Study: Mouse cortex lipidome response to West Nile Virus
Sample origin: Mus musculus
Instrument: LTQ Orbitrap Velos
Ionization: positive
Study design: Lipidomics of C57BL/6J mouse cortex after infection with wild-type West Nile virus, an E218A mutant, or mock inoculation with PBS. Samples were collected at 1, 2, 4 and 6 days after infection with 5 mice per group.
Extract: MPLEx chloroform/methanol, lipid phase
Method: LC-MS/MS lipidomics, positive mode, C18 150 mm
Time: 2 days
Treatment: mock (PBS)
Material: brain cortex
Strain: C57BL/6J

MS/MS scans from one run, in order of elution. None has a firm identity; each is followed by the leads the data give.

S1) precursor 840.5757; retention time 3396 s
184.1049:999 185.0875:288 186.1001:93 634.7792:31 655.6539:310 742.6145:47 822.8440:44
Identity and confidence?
Best ion formula, uncertain: C46H83NO10P+. This scan alone may not settle the call. Some main peaks are unassigned, so the spectrum may be mixed.

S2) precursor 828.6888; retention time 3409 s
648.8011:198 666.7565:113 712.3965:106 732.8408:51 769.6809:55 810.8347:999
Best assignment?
Best ion formula, uncertain: C48H94NO9+. This scan alone may not settle the call. Some main peaks are unassigned, so the spectrum may be mixed.

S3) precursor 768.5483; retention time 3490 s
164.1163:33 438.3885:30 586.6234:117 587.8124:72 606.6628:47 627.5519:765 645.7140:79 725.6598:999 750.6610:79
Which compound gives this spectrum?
Composition C41H80NNaO8P+; not identified further. This scan alone may not settle the call. Some main peaks are unassigned, so the spectrum may be mixed.

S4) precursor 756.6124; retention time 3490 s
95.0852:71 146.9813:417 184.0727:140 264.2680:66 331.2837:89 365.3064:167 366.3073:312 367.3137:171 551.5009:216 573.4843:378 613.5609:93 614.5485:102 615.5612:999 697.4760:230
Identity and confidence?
By mass alone: 95.0852 C7H11+.

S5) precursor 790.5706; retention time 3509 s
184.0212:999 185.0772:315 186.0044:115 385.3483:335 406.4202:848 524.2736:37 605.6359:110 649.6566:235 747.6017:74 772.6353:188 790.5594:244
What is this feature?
Best ion formula, uncertain: C46H81NO7P+.

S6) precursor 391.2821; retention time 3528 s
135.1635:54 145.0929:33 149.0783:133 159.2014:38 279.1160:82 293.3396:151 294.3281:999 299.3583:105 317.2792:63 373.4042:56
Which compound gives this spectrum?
Best ion formula, uncertain: C24H39O4+. This scan alone may not settle the call. Some main peaks are unassigned, so the spectrum may be mixed.

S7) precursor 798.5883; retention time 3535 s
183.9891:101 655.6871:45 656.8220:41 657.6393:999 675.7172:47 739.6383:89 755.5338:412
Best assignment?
Best ion formula, uncertain: C45H83NO8P+. The selected precursor is its M+2 isotope peak. (p = 0.63)

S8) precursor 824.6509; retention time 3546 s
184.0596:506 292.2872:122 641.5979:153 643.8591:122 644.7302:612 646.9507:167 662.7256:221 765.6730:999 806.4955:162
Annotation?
Best ion formula, uncertain: C48H91NO7P+. This scan alone may not settle the call.

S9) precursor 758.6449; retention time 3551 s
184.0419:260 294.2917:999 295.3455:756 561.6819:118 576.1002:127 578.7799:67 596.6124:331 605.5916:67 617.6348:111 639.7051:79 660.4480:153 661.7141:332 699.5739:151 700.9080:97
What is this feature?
Best ion formula, uncertain: C44H88NO8+. This scan alone may not settle the call.

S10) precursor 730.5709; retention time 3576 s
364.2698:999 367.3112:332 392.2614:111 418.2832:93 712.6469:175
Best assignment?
Best ion formula, uncertain: C41H81NO7P+.

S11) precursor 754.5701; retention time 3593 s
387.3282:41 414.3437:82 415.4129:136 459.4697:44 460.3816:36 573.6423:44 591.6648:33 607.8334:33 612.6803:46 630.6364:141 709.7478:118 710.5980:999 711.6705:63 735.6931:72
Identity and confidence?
Composition C43H81NO7P+; not identified further. This scan alone may not settle the call.

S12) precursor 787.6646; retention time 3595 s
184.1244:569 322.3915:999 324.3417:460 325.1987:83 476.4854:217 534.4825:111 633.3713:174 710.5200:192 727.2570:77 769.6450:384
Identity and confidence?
Best ion formula, uncertain: C45H92N2O6P+.

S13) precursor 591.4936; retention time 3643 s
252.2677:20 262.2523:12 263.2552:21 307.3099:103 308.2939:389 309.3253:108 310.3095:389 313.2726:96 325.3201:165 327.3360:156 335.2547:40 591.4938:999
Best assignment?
Best ion formula, uncertain: C35H68NaO5+. Some main peaks are unassigned, so the spectrum may be mixed.

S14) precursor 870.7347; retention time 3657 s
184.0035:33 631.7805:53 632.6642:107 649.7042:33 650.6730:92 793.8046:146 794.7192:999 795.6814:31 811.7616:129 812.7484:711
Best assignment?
Best ion formula, uncertain: C51H100NO9+. This scan alone may not settle the call. (p = 0.72).
Fragment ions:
- 794.7192 C49H96NO6+ (C2H4O3 lost)

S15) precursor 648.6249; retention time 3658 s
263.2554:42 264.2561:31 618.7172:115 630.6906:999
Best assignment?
Best ion formula, uncertain: C42H82NO3+. This scan alone may not settle the call. Some main peaks are unassigned, so the spectrum may be mixed.

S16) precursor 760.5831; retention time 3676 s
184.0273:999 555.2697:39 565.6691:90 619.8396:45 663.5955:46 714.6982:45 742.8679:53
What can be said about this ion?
Best ion formula, uncertain: C42H83NO8P+. Likely class: Glycerophospholipids. (p = 0.72).
Fragment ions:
- 184.0273 C8H9O3P+•

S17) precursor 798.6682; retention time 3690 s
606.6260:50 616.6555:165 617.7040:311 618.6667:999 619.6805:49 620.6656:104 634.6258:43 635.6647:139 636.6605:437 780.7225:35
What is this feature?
Best ion formula, uncertain: C47H90NO8+. The selected precursor is its M+2 isotope peak.

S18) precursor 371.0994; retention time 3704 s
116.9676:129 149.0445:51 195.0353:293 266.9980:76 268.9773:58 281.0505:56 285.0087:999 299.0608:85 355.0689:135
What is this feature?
Reads as siloxane background ion. (p = 0.95)

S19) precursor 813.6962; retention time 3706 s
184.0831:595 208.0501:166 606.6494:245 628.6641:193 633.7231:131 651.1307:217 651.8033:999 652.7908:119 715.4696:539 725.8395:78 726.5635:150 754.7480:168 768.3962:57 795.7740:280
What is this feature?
Best ion formula, uncertain: C48H94NO8+. The selected precursor is its M+1 isotope peak.

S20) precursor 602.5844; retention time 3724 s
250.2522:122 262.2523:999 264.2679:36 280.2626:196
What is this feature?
A weak lead: Cer 40:2;O2, C40H77NO3, [M+H-H2O]+. (p = 0.67).
Fragment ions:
- 250.2522 C17H32N+
- 262.2523 C18H32N+
- 280.2626 C18H34NO+

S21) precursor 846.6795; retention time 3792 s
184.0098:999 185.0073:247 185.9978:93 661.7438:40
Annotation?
Best ion formula, uncertain: C48H95NO8P+. The selected precursor is its M+2 isotope peak.

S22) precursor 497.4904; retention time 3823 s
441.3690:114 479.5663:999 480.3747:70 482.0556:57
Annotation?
Best ion formula, uncertain: C32H65O3+. This scan alone may not settle the call. Some main peaks are unassigned, so the spectrum may be mixed.

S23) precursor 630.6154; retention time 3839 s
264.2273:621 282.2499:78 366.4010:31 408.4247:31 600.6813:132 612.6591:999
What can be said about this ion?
Composition C42H80NO2+; not identified further. This scan alone may not settle the call. Some main peaks are unassigned, so the spectrum may be mixed.

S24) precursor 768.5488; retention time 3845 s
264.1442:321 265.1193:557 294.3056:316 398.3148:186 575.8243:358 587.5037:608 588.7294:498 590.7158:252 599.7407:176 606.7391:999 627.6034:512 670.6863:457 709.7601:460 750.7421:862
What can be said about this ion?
Best ion formula, uncertain: C43H79NO8P+.

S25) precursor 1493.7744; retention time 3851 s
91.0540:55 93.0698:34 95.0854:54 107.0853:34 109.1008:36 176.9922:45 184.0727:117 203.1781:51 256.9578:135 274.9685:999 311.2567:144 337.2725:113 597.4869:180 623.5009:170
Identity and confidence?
By mass alone: 95.0854 C7H11+, 91.0540 C7H7+.

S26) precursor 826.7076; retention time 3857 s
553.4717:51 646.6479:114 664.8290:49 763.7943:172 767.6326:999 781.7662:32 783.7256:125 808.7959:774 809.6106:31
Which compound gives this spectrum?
Best ion formula, uncertain: C49H96NO8+. This ion alone may not settle the call.

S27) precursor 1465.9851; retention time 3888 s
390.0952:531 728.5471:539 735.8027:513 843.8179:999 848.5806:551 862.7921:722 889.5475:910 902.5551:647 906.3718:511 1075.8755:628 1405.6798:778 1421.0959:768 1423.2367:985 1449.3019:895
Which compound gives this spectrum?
Best ion formula, uncertain: C81H144NO17P2+. The selected precursor is its M+1 isotope peak.

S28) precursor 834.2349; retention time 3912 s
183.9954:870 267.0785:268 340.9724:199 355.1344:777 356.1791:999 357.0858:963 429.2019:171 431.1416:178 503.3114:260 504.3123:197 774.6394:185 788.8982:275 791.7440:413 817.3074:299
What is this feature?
Reads as siloxane background ion. This scan alone may not settle the call. (p = 0.93)

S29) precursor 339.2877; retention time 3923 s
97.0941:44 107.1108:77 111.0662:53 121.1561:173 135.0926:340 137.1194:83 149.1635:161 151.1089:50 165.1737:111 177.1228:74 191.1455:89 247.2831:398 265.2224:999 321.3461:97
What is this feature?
Composition C21H39O3+; not identified further. This scan alone may not settle the call. Some main peaks are unassigned, so the spectrum may be mixed.
